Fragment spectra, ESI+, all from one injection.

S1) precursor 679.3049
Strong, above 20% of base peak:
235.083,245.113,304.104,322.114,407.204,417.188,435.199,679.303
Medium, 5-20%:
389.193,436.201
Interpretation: Ranked ion formulas (unconfirmed): C33H47N2O13+, score 0.15. Retention time: 2.6 min.

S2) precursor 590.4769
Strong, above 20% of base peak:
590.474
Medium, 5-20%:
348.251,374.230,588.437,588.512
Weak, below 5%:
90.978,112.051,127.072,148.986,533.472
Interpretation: Ion formula probably C34H65NNaO5+. This ion alone may not settle the call. Retention time: 11.2 min.

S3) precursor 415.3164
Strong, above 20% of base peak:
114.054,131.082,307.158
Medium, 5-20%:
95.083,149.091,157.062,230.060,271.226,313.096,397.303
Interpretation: Losses from the precursor: H2O to 397.303. Ranked ion formulas (unconfirmed): C22H43N2O5+, score 0.51. The first would be C22H42N2O5 as [M+H]+. If C22H43N2O5+: assigned ions: 397.303 C22H41N2O4+, 271.226 C16H31O3+, 157.062 C6H9N2O3+, 149.091 C5H13N2O3+, 131.082 C5H11N2O2+, 114.054 C5H8NO2+. Retention time: 5.5 min.

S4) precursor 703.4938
Strong, above 20% of base peak:
334.240,352.253,353.254
Medium, 5-20%:
130.087 [C6H12NO2+],136.079 [C5H14NOS+],252.269 [C17H34N+],302.116,335.242,424.491 [C29H62N+],548.144
Interpretation: Ion formula probably C34H75N2O8S2+. This ion alone may not settle the call. Retention time: 6.1 min.

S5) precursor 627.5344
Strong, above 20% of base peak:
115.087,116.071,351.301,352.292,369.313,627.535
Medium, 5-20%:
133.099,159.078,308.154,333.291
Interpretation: Low-mass fragments fit 116.071 C5H10NO2+, 115.087 C5H11N2O+. Retention time: 8.8 min.

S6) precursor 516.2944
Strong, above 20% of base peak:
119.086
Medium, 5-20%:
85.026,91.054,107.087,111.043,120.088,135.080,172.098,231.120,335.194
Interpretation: Low-mass fragments fit 107.087 C8H11+. Retention time: 7.4 min.

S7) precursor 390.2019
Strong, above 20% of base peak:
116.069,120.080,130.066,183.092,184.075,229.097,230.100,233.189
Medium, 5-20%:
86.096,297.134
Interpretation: Low-mass fragments fit 116.069 C5H10NO2+, 86.096 C5H12N+. Ranked ion formulas (unconfirmed): C20H28N3O5+, score 0.25. Retention time: 4.0 min.

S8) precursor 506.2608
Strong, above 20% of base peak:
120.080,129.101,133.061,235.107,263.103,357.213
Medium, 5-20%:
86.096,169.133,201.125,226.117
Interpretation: Low-mass fragments fit 86.096 C5H12N+. Often a marker: 86.096 (leucine or isoleucine immonium); isomers are possible. Retention time: 3.9 min.

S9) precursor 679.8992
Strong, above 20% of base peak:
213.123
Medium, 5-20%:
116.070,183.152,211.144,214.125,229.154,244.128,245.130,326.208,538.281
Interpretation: Low-mass fragments fit 116.070 C5H10NO2+. Retention time: 4.0 min.

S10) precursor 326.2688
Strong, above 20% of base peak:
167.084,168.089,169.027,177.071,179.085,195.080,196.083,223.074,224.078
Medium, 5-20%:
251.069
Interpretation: Unassigned. Retention time: 6.7 min.

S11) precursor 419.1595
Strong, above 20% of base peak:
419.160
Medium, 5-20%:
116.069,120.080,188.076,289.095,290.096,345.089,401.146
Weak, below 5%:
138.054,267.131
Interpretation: Losses from the precursor: H2O to 401.146. Ranked ion formulas (unconfirmed): C17H28N2O8P+, score 0.20; C16H27N4O7S+, score 0.08. Retention time: 4.3 min.

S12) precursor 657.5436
Strong, above 20% of base peak:
114.055 [C5H8NO2+],131.083 [C5H11N2O2+],381.313 [C22H41N2O3+],382.318,399.321 [C22H43N2O4+],657.542 [C37H73N2O7+ precursor]
Medium, 5-20%:
149.092 [C5H13N2O3+],389.249,400.324,519.264
Interpretation: Ion formula probably C37H73N2O7+. Retention time: 8.9 min.

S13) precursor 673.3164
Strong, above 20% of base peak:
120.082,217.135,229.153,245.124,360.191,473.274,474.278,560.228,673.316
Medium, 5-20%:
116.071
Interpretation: Low-mass fragments fit 116.071 C5H10NO2+. Retention time: 4.1 min.

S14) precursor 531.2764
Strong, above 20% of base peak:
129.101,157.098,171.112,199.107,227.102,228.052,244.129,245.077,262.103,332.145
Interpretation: No confident match or formula. Retention time: 2.5 min.

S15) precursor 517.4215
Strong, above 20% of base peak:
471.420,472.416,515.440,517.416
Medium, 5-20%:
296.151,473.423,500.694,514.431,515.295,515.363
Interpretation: Losses from the precursor: CH2O2 to 471.420. Retention time: 10.1 min.

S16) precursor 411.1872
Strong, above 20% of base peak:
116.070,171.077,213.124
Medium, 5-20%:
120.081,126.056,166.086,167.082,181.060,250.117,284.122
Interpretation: Low-mass fragments fit 116.070 C5H10NO2+. Retention time: 2.1 min.

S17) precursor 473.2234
Strong, above 20% of base peak:
102.055 [C4H8NO2+],110.071 [C5H8N3+],181.098 [C9H13N2O2+],183.112 [C9H15N2O2+],199.107 [C9H15N2O3+],201.123 [C9H17N2O3+],209.091 [C10H13N2O3+],211.107 [C10H15N2O3+],227.101,229.118 [C10H17N2O4+]
Interpretation: Ion formula probably C20H33N4O9+. This ion alone may not settle the call. Retention time: 2.2 min.

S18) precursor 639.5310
Strong, above 20% of base peak:
115.087 [C5H11N2O+],363.302 [C22H39N2O2+],364.294,381.308 [C22H41N2O3+],464.262,465.251,576.384,577.403,637.407,639.528 [C37H71N2O6+ precursor]
Interpretation: C37H71N2O6+; most likely C37H70N2O6 as [M+H]+. No structure assigned. A better scan would help confirm this. Retention time: 8.7 min.

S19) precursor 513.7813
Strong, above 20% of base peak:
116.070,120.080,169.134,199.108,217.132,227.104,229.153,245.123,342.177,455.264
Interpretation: Low-mass fragments fit 116.070 C5H10NO2+. Retention time: 3.9 min.

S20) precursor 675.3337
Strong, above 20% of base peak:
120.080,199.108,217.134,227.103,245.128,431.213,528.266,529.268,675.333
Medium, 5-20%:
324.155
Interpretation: No confident match or formula. Retention time: 3.5 min.

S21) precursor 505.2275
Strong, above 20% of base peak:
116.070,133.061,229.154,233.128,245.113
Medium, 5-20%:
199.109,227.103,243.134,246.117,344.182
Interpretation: Low-mass fragments fit 116.070 C5H10NO2+. Retention time: 2.0 min.

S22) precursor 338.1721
Strong, above 20% of base peak:
136.076 [C8H10NO+],143.118 [C7H15N2O+],152.058,233.129 [C13H17N2O2+],245.114 [C10H17N2O5+]
Medium, 5-20%:
137.046 [C4H9O5+],148.064,171.112 [C8H15N2O2+],246.115,261.122 [C14H17N2O3+]
Interpretation: Ion formula probably C16H24N3O5+. This spectrum alone may not be enough to confirm it. Retention time: 3.0 min.
Structure candidates for C16H23N3O5 [M+H]+, most likely first: Val-Gly-Tyr, CC(C)C(N)C(=O)NCC(=O)NC(Cc1ccc(O)cc1)C(=O)O (21%); not listed (79%)

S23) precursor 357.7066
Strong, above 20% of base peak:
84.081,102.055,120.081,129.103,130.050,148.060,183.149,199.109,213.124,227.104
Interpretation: Low-mass fragments fit 102.055 C4H8NO2+, 84.081 C5H10N+. Often a marker: 84.081 (lysine or pipecolate immonium); isomers are possible. Retention time: 2.9 min.

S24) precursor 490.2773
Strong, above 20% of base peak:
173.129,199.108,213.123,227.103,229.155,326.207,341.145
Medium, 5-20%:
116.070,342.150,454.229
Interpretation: Low-mass fragments fit 116.070 C5H10NO2+. Retention time: 3.9 min.

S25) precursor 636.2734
Strong, above 20% of base peak:
217.134 [C13H17N2O+],245.118,342.168
Medium, 5-20%:
196.062,259.077,267.118,277.087,328.167,343.170,360.193
Interpretation: Ion formula probably C29H42N5O9S+. Retention time: 3.2 min.

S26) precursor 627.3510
Strong, above 20% of base peak:
155.082 [C7H11N2O2+],217.134 [C13H17N2O+],229.155 [C11H21N2O3+],245.128 [C14H17N2O2+],286.176 [C13H24N3O4+],383.229,384.232,627.351 [C32H47N6O7+ precursor]
Medium, 5-20%:
230.158,530.297 [C27H40N5O6+]
Interpretation: [M+H]+ of C32H46N6O7; probably Isoleucine, L-prolyl-phenylalanyl-prolylglycyl-prolyl-, CCC(C)C(NC(=O)C1CCCN1C(=O)CNC(=O)C1CCCN1C(=O)C(Cc1ccccc1)NC(=O)C1CCCN1)C(=O)O or a near isomer. Retention time: 3.8 min.
Structure candidates for C32H46N6O7 [M+H]+, most likely first: Isoleucine, L-prolyl-phenylalanyl-prolylglycyl-prolyl-, CCC(C)C(NC(=O)C1CCCN1C(=O)CNC(=O)C1CCCN1C(=O)C(Cc1ccccc1)NC(=O)C1CCCN1)C(=O)O (71%); CC(C)CC(NC(=O)C1CCCN1C(=O)CNC(=O)C1CCCN1C(=O)C(Cc1ccccc1)NC(=O)C1CCCN1)C(=O)O (in silico) (3%); not listed (26%)

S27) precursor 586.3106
Strong, above 20% of base peak:
199.109 [C9H15N2O3+],227.104 [C10H15N2O4+],229.119 [C10H17N2O4+],344.183
Medium, 5-20%:
215.140 [C10H19N2O3+],228.106,247.129 [C10H19N2O5+],345.186,473.224,586.310 [C26H44N5O10+ precursor]
Interpretation: C26H44N5O10+; most likely C26H43N5O10 as [M+H]+. No structure assigned. Retention time: 3.0 min.

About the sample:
Source given for the study: environmental samples
Mass spectrometer: maXis
Preparation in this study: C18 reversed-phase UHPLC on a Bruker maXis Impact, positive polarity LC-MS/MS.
Setting: cave
Material: bacterial isolate
Title: Cave Bacteria Metabolic Profiling
Keywords: Cave Bacteria
